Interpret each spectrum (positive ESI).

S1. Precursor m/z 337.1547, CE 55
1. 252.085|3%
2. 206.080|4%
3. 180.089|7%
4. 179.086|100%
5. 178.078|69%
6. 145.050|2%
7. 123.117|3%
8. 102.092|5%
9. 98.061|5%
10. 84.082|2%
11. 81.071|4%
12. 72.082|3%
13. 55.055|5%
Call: Ion formula probably C20H21N2O3+. Confidence 0.51. RT 447 s.
Assigned peaks: 179.086 C14H11+ loss of C6H10N2O3; 178.078 C14H10+•; 102.092 C5H12NO+; 98.061 C5H8NO+; 55.055 C4H7+

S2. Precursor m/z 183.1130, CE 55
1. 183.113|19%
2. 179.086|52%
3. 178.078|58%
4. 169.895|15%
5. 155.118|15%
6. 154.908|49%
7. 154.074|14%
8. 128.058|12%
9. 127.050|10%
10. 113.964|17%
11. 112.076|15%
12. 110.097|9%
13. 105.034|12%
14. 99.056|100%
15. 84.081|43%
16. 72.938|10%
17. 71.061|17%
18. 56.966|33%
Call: C9H15N2O2+; most likely C9H14N2O2 as [M+H]+. No structure assigned. RT 444 s.

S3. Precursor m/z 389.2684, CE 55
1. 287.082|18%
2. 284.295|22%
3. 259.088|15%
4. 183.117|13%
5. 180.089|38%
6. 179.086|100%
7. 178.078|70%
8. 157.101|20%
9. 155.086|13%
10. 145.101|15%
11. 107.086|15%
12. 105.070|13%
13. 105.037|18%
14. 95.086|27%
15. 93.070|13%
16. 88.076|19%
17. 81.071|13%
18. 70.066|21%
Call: Small ions: 145.101 C11H13+, 107.086 C8H11+, 105.070 C8H9+, 95.086 C7H11+, 93.070 C7H9+, 88.076 C4H10NO+, 81.071 C6H9+, 70.066 C4H8N+. Possible markers: 70.066 (proline immonium). RT 451 s.

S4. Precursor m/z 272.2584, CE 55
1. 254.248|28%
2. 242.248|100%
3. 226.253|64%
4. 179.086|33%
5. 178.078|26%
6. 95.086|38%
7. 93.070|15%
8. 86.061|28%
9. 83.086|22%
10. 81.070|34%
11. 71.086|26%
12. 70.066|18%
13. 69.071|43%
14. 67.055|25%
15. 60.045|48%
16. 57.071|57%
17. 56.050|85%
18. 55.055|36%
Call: Ion formula C16H34NO2+; adduct and structure open. Confidence 1.00. RT 454 s.
Assigned peaks: 226.253 C15H32N+ loss of CH2O2; 95.086 C7H11+ loss of C9H23NO2; 93.070 C7H9+ loss of C9H25NO2; 86.061 C4H8NO+ loss of C12H26O; 83.086 C6H11+ loss of C10H23NO2; 81.070 C6H9+ loss of C10H25NO2; 71.086 C5H11+; 70.066 C4H8N+; 69.071 C5H9+; 67.055 C5H7+; 60.045 C2H6NO+; 57.071 C4H9+; 56.050 C3H6N+; 55.055 C4H7+

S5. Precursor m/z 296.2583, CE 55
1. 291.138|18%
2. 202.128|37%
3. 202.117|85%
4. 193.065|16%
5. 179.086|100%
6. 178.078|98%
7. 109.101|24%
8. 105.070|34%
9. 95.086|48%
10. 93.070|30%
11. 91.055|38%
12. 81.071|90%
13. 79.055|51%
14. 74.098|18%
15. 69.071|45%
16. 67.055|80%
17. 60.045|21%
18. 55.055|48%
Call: Ion formula C18H34NO2+; adduct and structure open. Confidence 0.94. RT 447 s.
Assigned peaks: 109.101 C8H13+ loss of C10H21NO2; 105.070 C8H9+ loss of C10H25NO2; 95.086 C7H11+; 93.070 C7H9+; 91.055 C7H7+; 81.071 C6H9+; 79.055 C6H7+; 69.071 C5H9+; 67.055 C5H7+; 55.055 C4H7+

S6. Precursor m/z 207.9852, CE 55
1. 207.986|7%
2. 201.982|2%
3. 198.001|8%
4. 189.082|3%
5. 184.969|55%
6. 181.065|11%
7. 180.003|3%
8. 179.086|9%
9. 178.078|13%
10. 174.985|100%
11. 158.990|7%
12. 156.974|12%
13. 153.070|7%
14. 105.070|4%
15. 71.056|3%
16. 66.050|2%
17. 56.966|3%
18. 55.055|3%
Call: Reads as inorganic or metal-containing ion. Confidence 0.80. RT 455 s.

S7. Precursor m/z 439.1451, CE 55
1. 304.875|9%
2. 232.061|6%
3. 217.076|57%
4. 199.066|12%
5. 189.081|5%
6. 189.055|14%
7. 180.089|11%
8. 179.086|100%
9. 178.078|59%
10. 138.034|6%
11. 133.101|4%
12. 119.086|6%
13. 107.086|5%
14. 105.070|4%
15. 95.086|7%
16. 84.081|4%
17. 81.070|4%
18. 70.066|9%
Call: Small ions: 119.086 C9H11+, 107.086 C8H11+, 95.086 C7H11+, 70.066 C4H8N+. The spectrum may be mixed. RT 454 s.

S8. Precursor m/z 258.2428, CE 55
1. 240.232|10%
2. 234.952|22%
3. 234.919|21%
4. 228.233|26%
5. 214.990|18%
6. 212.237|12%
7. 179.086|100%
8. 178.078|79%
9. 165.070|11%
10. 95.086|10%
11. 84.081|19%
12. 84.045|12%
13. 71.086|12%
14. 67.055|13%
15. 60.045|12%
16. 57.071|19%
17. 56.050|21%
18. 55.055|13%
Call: Ion formula probably C15H32NO2+. Some main peaks are unassigned, so the spectrum may be mixed. RT 445 s.

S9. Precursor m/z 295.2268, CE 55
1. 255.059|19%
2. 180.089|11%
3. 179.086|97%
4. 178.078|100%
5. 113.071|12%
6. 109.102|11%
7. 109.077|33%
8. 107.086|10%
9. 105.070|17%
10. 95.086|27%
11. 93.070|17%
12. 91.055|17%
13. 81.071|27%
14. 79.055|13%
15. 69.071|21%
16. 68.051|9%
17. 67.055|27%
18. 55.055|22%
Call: C18H31O3+; most likely C18H30O3 as [M+H]+. No structure assigned. Some main peaks are unassigned, so the spectrum may be mixed. RT 454 s.

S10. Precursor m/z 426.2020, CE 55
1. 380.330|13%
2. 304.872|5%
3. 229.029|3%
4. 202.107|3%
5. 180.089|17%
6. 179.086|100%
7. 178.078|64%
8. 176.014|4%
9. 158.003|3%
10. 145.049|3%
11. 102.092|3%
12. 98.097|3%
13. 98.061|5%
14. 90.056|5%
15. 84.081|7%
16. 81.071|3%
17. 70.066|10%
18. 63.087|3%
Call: Ion formula probably C23H28N3O5+. Confidence 0.65. RT 454 s.
Assigned peaks: 179.086 C14H11+; 178.078 C14H10+•; 98.061 C5H8NO+; 90.056 C3H8NO2+; 84.081 C5H10N+; 70.066 C4H8N+

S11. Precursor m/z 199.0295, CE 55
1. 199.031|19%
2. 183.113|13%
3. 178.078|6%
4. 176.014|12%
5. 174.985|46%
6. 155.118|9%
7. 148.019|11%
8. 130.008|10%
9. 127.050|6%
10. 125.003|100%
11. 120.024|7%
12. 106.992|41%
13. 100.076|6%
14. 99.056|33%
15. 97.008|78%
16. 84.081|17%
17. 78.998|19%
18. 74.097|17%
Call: Small ions: 99.056 C4H7N2O+. RT 450 s.

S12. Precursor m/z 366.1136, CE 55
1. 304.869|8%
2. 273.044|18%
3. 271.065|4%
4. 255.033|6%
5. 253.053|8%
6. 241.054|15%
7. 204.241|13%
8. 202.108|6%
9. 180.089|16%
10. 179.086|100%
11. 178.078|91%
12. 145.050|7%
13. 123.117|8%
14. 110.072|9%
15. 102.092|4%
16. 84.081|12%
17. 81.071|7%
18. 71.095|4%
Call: C19H21NNaO3S+; most likely C19H21NO3S as [M+Na]+. No structure assigned. This ion alone may not settle the call. Confidence 0.90. RT 447 s.
Assigned peaks: 273.044 C12H12NNaO3S+•; 241.054 C12H12NNaOS+•; 179.086 C14H11+ loss of C5H10NNaO3S; 178.078 C14H10+•; 123.117 C9H15+; 84.081 C5H10N+; 81.071 C6H9+

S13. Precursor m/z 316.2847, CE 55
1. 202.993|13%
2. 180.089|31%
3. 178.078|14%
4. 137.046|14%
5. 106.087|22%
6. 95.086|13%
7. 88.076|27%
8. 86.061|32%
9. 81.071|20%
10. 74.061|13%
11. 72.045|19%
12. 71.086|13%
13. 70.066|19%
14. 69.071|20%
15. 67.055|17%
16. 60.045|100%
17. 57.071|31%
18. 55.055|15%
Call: C18H38NO3+; most likely C18H37NO3 as [M+H]+. No structure assigned. Confidence 0.83. RT 451 s.
Assigned peaks: 106.087 C4H12NO2+; 95.086 C7H11+; 88.076 C4H10NO+; 86.061 C4H8NO+; 81.071 C6H9+; 74.061 C3H8NO+; 72.045 C3H6NO+; 71.086 C5H11+; 70.066 C4H8N+; 69.071 C5H9+; 67.055 C5H7+; 60.045 C2H6NO+; 57.071 C4H9+; 55.055 C4H7+

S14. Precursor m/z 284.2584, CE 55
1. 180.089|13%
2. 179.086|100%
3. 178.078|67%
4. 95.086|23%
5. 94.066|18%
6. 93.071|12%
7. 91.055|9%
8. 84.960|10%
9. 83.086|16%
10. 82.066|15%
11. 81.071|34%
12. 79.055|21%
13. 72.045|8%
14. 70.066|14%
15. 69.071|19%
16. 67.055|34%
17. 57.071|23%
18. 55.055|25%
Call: Ion formula probably C17H34NO2+. The call may need more than this one scan. Confidence 0.84. RT 448 s.
Possible structures for C17H33NO2 [M+H]+ (probability): CCCCCCCCCCCC1CCCC(C(=O)O)N1 (in silico) (0.06); CCCCCCC=CCCCCCCCC(N)C(=O)O (in silico) (0.06); 5-dodecylpyrrolidine-2-carboxylic acid, CCCCCCCCCCCCC1CCC(C(=O)O)N1 (0.05); none of these (0.83)
Assigned peaks: 95.086 C7H11+ loss of C10H23NO2; 94.066 C6H8N+ loss of C11H26O2; 93.071 C7H9+ loss of C10H25NO2; 91.055 C7H7+ loss of C10H27NO2; 83.086 C6H11+; 82.066 C5H8N+; 81.071 C6H9+; 79.055 C6H7+; 72.045 C3H6NO+; 70.066 C4H8N+; 69.071 C5H9+; 67.055 C5H7+; 57.071 C4H9+; 55.055 C4H7+

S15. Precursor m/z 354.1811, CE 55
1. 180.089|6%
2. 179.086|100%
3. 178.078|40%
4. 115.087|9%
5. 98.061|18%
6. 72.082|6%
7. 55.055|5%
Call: Ion formula probably C20H24N3O3+. Confidence 0.66. RT 453 s.
Possible structures (probability): 9H-fluoren-9-ylmethyl N-(4-isocyanatobutyl)carbamate, O=C=NCCCCNC(=O)OCC1c2ccccc2-c2ccccc21 as [M+NH4]+ (0.12); NC(=O)NCCCCNC(=O)OCC1c2ccccc2-c2ccccc21 as [M+H]+ (in silico) (0.07); none of these (0.81)
Assigned peaks: 179.086 C14H11+ loss of C6H13N3O3; 178.078 C14H10+•; 115.087 C5H11N2O+; 98.061 C5H8NO+; 72.082 C4H10N+; 55.055 C4H7+

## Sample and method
Source: Bacteroides fragilis
Acquired on: Thermo Q-Exactive HF
Method: Fmoc-derivatization-LC-HRMS
Material: microbial cells
Strain: ATCC 25285
Treatment: 13C-labelled inulin tracer
Time: 24 h
Title: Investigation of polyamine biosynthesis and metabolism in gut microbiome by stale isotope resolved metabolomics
